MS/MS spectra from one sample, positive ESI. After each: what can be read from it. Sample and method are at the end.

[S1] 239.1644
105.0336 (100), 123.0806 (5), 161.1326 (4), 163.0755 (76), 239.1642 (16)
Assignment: C14H23O3+; most likely C14H22O3 as [M+H]+. No structure assigned. (p = 0.83). RT = 7.3 min.
Annotated peaks: 239.1642 = C14H23O3+ (precursor); 161.1326 = C12H17+ loss of C2H6O3; 123.0806 = C8H11O+; 105.0336 = C7H5O+

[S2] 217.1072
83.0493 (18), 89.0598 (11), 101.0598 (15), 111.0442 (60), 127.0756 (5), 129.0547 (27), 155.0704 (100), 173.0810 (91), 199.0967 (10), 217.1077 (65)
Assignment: Tentatively Lactone G (AA-DEG), O=C1CCCCC(=O)OCCOCCO1 (C10H16O5, [M+H]+). (p = 0.62). RT = 4.7 min.
Annotated peaks: 217.1077 = C10H17O5+ (precursor); 199.0967 = C10H15O4+ loss of H2O; 173.0810 = C8H13O4+ loss of C2H4O; 155.0704 = C8H11O3+ loss of C2H6O2; 129.0547 = C6H9O3+ loss of C4H8O2; 127.0756 = C7H11O2+ loss of C3H6O3; 111.0442 = C6H7O2+; 101.0598 = C5H9O2+; 89.0598 = C4H9O2+; 83.0493 = C5H7O+
Possible structures for C10H16O5 [M+H]+ (probability): Lactone G (AA-DEG), O=C1CCCCC(=O)OCCOCCO1: 0.62; none of these: 0.38

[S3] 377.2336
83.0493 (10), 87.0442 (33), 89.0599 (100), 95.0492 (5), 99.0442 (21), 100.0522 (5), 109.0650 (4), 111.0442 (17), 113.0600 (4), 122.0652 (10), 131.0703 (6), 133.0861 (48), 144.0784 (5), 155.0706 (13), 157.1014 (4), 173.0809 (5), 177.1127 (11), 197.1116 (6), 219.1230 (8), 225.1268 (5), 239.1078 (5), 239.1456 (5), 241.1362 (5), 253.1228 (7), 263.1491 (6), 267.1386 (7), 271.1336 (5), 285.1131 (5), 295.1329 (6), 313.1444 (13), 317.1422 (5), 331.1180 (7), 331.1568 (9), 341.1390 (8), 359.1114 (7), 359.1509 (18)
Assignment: Ion formula probably C22H33O5+. (p = 0.74). RT = 4.9 min.
Annotated peaks: 219.1230 = C10H19O5+; 173.0809 = C8H13O4+; 157.1014 = C12H13+; 155.0706 = C8H11O3+; 131.0703 = C6H11O3+; 113.0600 = C6H9O2+; 111.0442 = C6H7O2+; 109.0650 = C7H9O+; 99.0442 = C5H7O2+; 95.0492 = C6H7O+; 87.0442 = C4H7O2+; 83.0493 = C5H7O+

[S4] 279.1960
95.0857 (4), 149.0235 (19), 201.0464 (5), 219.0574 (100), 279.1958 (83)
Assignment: Ion formula probably C17H27O3+. RT = 11.6 min

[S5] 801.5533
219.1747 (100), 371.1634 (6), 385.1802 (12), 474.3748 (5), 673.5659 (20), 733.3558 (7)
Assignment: [M+NH4]+ of C48H69N3O6, probably Irganox 3114, CC(C)(C)c1cc(Cn2c(=O)n(Cc3cc(C(C)(C)C)c(O)c(C(C)(C)C)c3)c(=O)n(Cc3cc(C(C)(C)C)c(O)c(C(C)(C)C)c3)c2=O)cc(C(C)(C)C)c1O. Class: Benzene and substituted derivatives. (p = 0.72). RT = 12.1 min.
Annotated peaks: 673.5659 = C45H73N2O2+; 474.3748 = C33H48NO+; 385.1802 = C26H25O3+; 219.1747 = C15H23O+ from *Cc1cc(C(C)(C)C)c(O)c(C(C)(C)C)c1
Possible structures for C48H69N3O6 [M+NH4]+ (probability): Irganox 3114, CC(C)(C)c1cc(Cn2c(=O)n(Cc3cc(C(C)(C)C)c(O)c(C(C)(C)C)c3)c(=O)n(Cc3cc(C(C)(C)C)c(O)c(C(C)(C)C)c3)c2=O)cc(C(C)(C)C)c1O: 0.72; none of these: 0.28

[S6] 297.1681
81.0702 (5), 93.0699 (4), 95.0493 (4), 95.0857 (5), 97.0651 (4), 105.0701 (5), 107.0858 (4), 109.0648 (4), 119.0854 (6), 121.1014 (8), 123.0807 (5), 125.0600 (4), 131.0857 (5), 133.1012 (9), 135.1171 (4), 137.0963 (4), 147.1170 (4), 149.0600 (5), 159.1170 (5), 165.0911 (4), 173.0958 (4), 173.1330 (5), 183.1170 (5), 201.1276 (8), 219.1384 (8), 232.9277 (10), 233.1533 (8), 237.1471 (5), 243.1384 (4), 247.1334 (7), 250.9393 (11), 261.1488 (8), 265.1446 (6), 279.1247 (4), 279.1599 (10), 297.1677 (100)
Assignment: Ion formula probably C14H26NaO5+. This spectrum alone may not be enough to confirm it. (p = 0.67). RT = 7.3 min.
Annotated peaks: 297.1677 = C14H26NaO5+ (precursor); 237.1471 = C12H22NaO3+ loss of C2H4O2; 219.1384 = C14H19O2+ loss of H7NaO3; 201.1276 = C14H17O+ loss of H9NaO4; 173.1330 = C13H17+; 173.0958 = C12H13O+; 159.1170 = C12H15+; 149.0600 = C9H9O2+; 147.1170 = C11H15+; 137.0963 = C9H13O+; 135.1171 = C10H15+; 133.1012 = C10H13+; 131.0857 = C10H11+; 125.0600 = C7H9O2+; 123.0807 = C8H11O+; 121.1014 = C9H13+; 119.0854 = C9H11+; 109.0648 = C7H9O+; 107.0858 = C8H11+; 105.0701 = C8H9+; 97.0651 = C6H9O+; 95.0857 = C7H11+; 95.0493 = C6H7O+; 93.0699 = C7H9+; 81.0702 = C6H9+

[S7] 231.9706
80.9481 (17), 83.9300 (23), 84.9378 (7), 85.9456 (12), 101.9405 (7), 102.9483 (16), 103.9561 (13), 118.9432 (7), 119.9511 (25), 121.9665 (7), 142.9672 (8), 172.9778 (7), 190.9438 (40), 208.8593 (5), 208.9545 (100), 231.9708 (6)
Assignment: Reads as inorganic or metal-containing ion. (p = 0.80). RT = 0.6 min

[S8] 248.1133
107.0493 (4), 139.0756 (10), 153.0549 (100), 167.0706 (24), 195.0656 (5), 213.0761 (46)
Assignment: C10H18NO6+; most likely C10H14O6 as [M+NH4]+. No structure assigned. This scan alone may not settle the call. (p = 0.85). RT = 2.6 min.
Annotated peaks: 213.0761 = C10H13O5+ loss of H2O + NH3; 195.0656 = C10H11O4+ loss of 2 H2O + NH3; 167.0706 = C9H11O3+ loss of CH7NO3; 153.0549 = C8H9O3+ loss of C2H9NO3; 139.0756 = C8H11O2+; 107.0493 = C7H7O+

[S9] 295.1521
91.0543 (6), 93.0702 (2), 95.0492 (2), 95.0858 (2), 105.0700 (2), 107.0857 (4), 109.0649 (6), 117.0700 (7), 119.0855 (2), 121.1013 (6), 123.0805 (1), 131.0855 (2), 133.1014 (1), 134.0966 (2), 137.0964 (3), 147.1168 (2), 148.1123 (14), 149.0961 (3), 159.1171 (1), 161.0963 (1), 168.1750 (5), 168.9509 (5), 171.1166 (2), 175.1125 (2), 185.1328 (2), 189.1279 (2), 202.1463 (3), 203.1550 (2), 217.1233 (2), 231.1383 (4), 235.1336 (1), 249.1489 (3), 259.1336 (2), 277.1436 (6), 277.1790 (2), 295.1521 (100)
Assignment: Ion formula probably C14H24NaO5+. This ion alone may not settle the call. (p = 0.71). RT = 6.8 min.
Annotated peaks: 295.1521 = C14H24NaO5+ (precursor); 235.1336 = C14H19O3+ loss of H5NaO2; 217.1233 = C14H17O2+ loss of H7NaO3; 189.1279 = C13H17O+; 175.1125 = C12H15O+; 171.1166 = C13H15+; 161.0963 = C11H13O+; 159.1171 = C12H15+; 149.0961 = C10H13O+; 147.1168 = C11H15+; 137.0964 = C9H13O+; 133.1014 = C10H13+; 131.0855 = C10H11+; 123.0805 = C8H11O+; 121.1013 = C9H13+; 119.0855 = C9H11+; 117.0700 = C9H9+; 109.0649 = C7H9O+; 107.0857 = C8H11+; 105.0700 = C8H9+; 95.0858 = C7H11+; 95.0492 = C6H7O+; 93.0702 = C7H9+; 91.0543 = C7H7+

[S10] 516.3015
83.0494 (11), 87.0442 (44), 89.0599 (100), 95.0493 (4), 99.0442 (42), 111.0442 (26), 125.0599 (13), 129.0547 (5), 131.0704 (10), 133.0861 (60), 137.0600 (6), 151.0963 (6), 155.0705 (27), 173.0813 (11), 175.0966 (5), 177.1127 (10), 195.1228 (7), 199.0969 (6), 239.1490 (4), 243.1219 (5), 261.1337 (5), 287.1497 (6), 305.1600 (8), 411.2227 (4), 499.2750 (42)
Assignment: Ion formula probably C22H46NO12+. (p = 0.69). RT = 4.1 min.
Annotated peaks: 499.2750 = C22H43O12+ loss of NH3; 411.2227 = C18H35O10+; 261.1337 = C12H21O6+; 239.1490 = C10H23O6+; 199.0969 = C10H15O4+; 195.1228 = C8H19O5+; 177.1127 = C8H17O4+; 175.0966 = C8H15O4+; 173.0813 = C8H13O4+; 155.0705 = C8H11O3+; 151.0963 = C6H15O4+; 137.0600 = C8H9O2+; 133.0861 = C6H13O3+; 131.0704 = C6H11O3+; 129.0547 = C6H9O3+; 125.0599 = C7H9O2+; 111.0442 = C6H7O2+; 99.0442 = C5H7O2+; 95.0493 = C6H7O+; 89.0599 = C4H9O2+; 87.0442 = C4H7O2+; 83.0494 = C5H7O+
Possible structures for C22H42O12 [M+NH4]+ (probability): OCCOCCOCCOCCOC1COC2C(OCCOCCOCCOCCO)COC12: 0.28; O=C(CCCCC(=O)OCCOCCOCCOCCO)OCCOCCOCCOCCO: 0.06; OCCOCCOCCOCCOCCOC1COC2C(OCCOCCOCCO)COC12 (in silico): 0.03; none of these: 0.63

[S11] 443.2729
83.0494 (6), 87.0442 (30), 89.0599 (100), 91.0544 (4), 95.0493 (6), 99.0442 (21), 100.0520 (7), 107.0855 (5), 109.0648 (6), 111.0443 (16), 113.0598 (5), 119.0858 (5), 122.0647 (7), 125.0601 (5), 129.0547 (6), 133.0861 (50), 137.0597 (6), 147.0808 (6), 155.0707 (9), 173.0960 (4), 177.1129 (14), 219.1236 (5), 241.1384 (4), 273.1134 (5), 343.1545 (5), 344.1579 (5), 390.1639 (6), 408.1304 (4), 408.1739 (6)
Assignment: By mass alone: 155.0707 C8H11O3+, 133.0861 C6H13O3+, 129.0547 C6H9O3+, 125.0601 C7H9O2+, 119.0858 C9H11+, 113.0598 C6H9O2+, 111.0443 C6H7O2+, 109.0648 C7H9O+, 107.0855 C8H11+, 99.0442 C5H7O2+, 95.0493 C6H7O+, 89.0599 C4H9O2+, 87.0442 C4H7O2+, 83.0494 C5H7O+. Possible markers: 133.0861 (polyethylene glycol unit), 89.0599 (polyethylene glycol unit). RT = 5.2 min

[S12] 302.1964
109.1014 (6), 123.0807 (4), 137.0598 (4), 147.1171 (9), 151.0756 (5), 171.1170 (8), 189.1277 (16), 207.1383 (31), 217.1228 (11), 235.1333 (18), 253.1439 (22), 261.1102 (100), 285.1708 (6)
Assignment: C15H28NO5+; most likely C15H24O5 as [M+NH4]+. No structure assigned. Some main peaks are unassigned, so the spectrum may be mixed. RT = 7.6 min

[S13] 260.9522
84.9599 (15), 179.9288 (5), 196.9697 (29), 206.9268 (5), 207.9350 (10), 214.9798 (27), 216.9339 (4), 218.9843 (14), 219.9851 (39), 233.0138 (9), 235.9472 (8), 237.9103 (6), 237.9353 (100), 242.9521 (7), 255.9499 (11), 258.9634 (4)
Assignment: Reads as inorganic or metal-containing ion. (p = 0.65). RT = 0.6 min

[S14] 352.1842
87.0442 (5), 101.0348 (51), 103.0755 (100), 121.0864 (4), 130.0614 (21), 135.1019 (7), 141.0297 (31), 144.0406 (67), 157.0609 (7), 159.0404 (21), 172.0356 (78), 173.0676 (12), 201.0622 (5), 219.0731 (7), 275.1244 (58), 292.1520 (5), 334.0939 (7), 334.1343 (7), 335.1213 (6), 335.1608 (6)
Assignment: By mass alone: 157.0609 C6H9N2O3+, 141.0297 C5H5N2O3+, 135.1019 C6H15O3+, 103.0755 C5H11O2+, 101.0348 C3H5N2O2+. RT = 2.6 min

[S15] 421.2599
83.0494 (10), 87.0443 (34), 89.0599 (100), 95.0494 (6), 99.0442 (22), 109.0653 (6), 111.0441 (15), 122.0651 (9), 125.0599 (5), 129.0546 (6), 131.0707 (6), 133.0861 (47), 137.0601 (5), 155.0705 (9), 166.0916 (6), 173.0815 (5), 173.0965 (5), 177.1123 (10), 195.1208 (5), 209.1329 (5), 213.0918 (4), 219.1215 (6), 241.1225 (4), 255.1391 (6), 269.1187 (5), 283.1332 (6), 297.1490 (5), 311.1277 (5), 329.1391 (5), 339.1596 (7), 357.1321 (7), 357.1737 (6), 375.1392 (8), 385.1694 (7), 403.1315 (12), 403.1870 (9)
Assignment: By mass alone: 155.0705 C8H11O3+, 137.0601 C8H9O2+, 133.0861 C6H13O3+, 131.0707 C6H11O3+, 129.0546 C6H9O3+, 111.0441 C6H7O2+, 109.0653 C7H9O+, 99.0442 C5H7O2+, 95.0494 C6H7O+, 89.0599 C4H9O2+, 87.0443 C4H7O2+, 83.0494 C5H7O+. Possible markers: 133.0861 (polyethylene glycol unit), 89.0599 (polyethylene glycol unit). Tentative formulas, best first: C24H37O6+ (66% of fragment height). RT = 5.1 min

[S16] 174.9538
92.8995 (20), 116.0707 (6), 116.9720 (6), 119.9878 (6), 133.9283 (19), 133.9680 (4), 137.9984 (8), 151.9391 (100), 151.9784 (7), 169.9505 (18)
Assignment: Reads as inorganic or metal-containing ion. (p = 0.80). RT = 0.8 min

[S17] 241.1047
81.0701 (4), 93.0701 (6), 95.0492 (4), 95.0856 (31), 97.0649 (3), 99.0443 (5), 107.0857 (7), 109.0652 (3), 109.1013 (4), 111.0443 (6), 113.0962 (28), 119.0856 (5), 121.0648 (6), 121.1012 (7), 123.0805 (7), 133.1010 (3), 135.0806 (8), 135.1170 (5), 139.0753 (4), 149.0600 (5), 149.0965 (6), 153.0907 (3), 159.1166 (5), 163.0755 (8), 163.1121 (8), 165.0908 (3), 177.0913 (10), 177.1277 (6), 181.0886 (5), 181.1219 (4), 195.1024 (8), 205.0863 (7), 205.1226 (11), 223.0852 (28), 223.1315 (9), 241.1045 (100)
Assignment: Ion formula probably C10H18NaO5+. This ion alone may not settle the call. (p = 0.75). RT = 4.3 min.
Annotated peaks: 241.1045 = C10H18NaO5+ (precursor); 165.0908 = C10H13O2+ loss of H5NaO3; 163.0755 = C10H11O2+ loss of H7NaO3; 153.0907 = C9H13O2+ loss of CH5NaO3; 149.0965 = C10H13O+ loss of H5NaO4; 149.0600 = C9H9O2+ loss of CH9NaO3; 139.0753 = C8H11O2+; 135.0806 = C9H11O+; 123.0805 = C8H11O+; 121.1012 = C9H13+; 121.0648 = C8H9O+; 119.0856 = C9H11+; 113.0962 = C7H13O+; 111.0443 = C6H7O2+; 109.1013 = C8H13+; 109.0652 = C7H9O+; 107.0857 = C8H11+; 99.0443 = C5H7O2+; 97.0649 = C6H9O+; 95.0856 = C7H11+; 95.0492 = C6H7O+; 93.0701 = C7H9+; 81.0701 = C6H9+

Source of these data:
Source given for the study: environmental samples
MS platform: Q Exactive
Material: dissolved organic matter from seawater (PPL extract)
Extract: solid phase extraction (PPL), methanol
Method: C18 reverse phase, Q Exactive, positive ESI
Data set: Lab ETNP 2017 and 2018
Accession: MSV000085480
